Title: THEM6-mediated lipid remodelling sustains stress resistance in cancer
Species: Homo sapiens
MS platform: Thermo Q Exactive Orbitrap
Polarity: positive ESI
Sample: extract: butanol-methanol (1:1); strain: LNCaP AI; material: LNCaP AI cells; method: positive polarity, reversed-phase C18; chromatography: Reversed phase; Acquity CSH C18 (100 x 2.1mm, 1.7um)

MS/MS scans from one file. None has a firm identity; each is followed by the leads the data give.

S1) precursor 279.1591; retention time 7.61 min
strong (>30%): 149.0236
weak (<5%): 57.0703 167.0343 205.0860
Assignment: Tentatively MEHP, CCCCC(CC)COC(=O)c1ccccc1C(=O)O (C16H22O4, [M+H]+). Class: Benzene and substituted derivatives. Confidence 0.66.
Annotated peaks: 149.0236 C8H5O3+; 57.0703 C4H9+
Chance of each structure for C16H22O4 [M+H]+: MEHP, CCCCC(CC)COC(=O)c1ccccc1C(=O)O, p=66%; Octyl hydrogen phthalate, CCCCCCCCOC(=O)c1ccccc1C(=O)O, p=4%; not listed, p=30%

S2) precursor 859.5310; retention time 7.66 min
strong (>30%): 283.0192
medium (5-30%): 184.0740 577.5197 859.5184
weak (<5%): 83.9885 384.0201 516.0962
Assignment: Ion C43H81NaO13P+, likely [M+Na]+ of C43H81O13P; structure open. Class: Glycerophospholipids. Confidence 0.89.
Annotated peaks: 283.0192 C6H13NaO9P+; 184.0740 C9H12O4+•

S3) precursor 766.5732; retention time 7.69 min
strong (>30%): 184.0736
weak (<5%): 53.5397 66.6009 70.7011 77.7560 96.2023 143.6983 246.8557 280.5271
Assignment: Tentative composition C44H81NO7P+. Confidence 0.81.
Annotated peaks: 184.0736 C5H15NO4P+

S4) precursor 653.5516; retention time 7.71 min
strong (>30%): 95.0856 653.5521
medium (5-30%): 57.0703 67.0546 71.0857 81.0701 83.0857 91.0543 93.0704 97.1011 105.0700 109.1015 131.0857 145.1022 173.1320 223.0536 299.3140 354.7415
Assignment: Tentative composition C43H73O4+. Confidence 0.74.
Annotated peaks: 653.5521 C43H73O4+ (precursor); 173.1320 C13H17+; 145.1022 C11H13+; 131.0857 C10H11+; 109.1015 C8H13+; 105.0700 C8H9+; 97.1011 C7H13+; 95.0856 C7H11+; 93.0704 C7H9+; 91.0543 C7H7+; 83.0857 C6H11+; 81.0701 C6H9+; 71.0857 C5H11+; 67.0546 C5H7+; 57.0703 C4H9+

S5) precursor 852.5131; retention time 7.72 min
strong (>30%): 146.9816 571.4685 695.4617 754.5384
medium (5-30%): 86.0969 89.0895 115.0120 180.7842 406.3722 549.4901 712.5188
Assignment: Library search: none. No formula scored well. Mass differences fit H3PO4 to 754.5384. Small ions: 86.0969 C5H12N+.

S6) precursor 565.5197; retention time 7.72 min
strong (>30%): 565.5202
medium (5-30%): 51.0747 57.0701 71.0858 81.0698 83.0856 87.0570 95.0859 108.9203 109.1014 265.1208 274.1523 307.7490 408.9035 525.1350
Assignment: Tentative composition C36H69O4+. Confidence 0.74.
Annotated peaks: 565.5202 C36H69O4+ (precursor); 109.1014 C8H13+; 95.0859 C7H11+; 83.0856 C6H11+; 81.0698 C6H9+; 71.0858 C5H11+; 57.0701 C4H9+

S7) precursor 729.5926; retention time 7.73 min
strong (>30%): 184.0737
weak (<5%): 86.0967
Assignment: [M+H]+ of SM 36:2;O2, C41H81N2O6P. Confidence 1.00.
Annotated peaks: 184.0737 C5H15NO4P+

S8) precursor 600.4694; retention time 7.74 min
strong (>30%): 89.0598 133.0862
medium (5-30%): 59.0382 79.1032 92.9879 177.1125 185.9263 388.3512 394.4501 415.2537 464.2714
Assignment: [M+NH4]+ of C30H62O10; a weak lead is Polidocanol, CCCCCCCCCCCCOCCOCCOCCOCCOCCOCCOCCOCCOCCO or something close to it. Class: Organooxygen compounds. Confidence 0.70.
Annotated peaks: 415.2537 C18H39O10+; 177.1125 C8H17O4+; 133.0862 C6H13O3+; 89.0598 C4H9O2+
Chance of each structure for C30H62O10 [M+NH4]+: Polidocanol, CCCCCCCCCCCCOCCOCCOCCOCCOCCOCCOCCOCCOCCO, p=70%; not listed, p=30%
